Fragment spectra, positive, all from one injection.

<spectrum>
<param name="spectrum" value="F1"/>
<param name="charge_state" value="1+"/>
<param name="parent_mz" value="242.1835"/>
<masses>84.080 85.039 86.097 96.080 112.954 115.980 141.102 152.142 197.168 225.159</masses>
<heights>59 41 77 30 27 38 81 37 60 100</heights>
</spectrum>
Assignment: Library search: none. No confident formula. Losses from the precursor: NH3 to 225.159. Eluted at 8.4 min.

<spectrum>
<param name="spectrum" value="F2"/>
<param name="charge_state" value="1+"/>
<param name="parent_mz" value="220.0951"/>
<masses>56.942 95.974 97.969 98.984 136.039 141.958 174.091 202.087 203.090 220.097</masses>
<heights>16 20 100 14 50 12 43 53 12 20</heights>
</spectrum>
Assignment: Best ion formula, uncertain: C12H14NO3+. Much of the strong signal is not assigned to this ion. Eluted at 8.7 min.

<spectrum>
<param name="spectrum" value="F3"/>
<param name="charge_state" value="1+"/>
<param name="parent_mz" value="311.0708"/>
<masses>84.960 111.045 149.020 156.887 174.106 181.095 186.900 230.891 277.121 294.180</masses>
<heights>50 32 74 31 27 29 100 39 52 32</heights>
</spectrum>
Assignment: Best ion formula, uncertain: C12H16NaO8+. Much of the strong signal is not assigned to this ion. Eluted at 7.8 min.

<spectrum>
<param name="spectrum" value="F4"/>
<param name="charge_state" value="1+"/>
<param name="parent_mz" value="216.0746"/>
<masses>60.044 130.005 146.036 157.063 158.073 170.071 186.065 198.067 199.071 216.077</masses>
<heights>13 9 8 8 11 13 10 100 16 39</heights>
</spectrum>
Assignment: Likely formula C11H9N3O2 ([M+H]+, ion C11H10N3O2+). Eluted at 8.5 min.

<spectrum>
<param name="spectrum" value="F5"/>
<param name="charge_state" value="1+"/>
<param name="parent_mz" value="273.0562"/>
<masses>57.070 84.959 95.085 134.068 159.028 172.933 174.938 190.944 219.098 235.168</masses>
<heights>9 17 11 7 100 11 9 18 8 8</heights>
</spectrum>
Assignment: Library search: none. No confident formula. By mass alone: 57.070 C4H9+. Eluted at 7.9 min.

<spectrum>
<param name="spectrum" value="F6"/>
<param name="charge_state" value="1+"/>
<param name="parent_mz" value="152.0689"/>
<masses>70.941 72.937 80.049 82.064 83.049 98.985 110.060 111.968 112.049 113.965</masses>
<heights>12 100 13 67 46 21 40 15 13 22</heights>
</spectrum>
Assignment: Likely formula C8H9NO2 ([M+H]+, ion C8H10NO2+). Much of the strong signal is not assigned to this ion. Eluted at 8.2 min.

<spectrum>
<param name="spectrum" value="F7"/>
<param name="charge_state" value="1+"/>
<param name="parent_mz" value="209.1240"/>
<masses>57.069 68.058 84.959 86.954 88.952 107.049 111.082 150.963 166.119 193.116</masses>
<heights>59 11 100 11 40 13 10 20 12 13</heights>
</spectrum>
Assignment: The ion is C9H18N2NaO2+. Another ion of the same compound would help confirm this. Much of the strong signal is not assigned to this ion. Eluted at 8.7 min.

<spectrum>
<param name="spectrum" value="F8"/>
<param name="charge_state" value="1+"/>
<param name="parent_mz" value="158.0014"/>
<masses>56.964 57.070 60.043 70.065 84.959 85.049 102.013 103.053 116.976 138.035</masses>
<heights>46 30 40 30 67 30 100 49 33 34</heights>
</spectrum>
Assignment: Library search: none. No confident formula. Eluted at 8.3 min.

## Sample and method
Organism: Streptomyces sp.
Study design: An endophytic Streptomyces strain from Citrus was cultured in two media and analysed by LC-MS for molecular networking. Culture broth (Meio) and mycelium (Micelio) extracts, some with XAD resin, were compared.
This injection: material: culture broth; strain: CBMAI 2043; medium: GYM
Dataset: Endophytic Streptomyces sp. CBMAI 2043
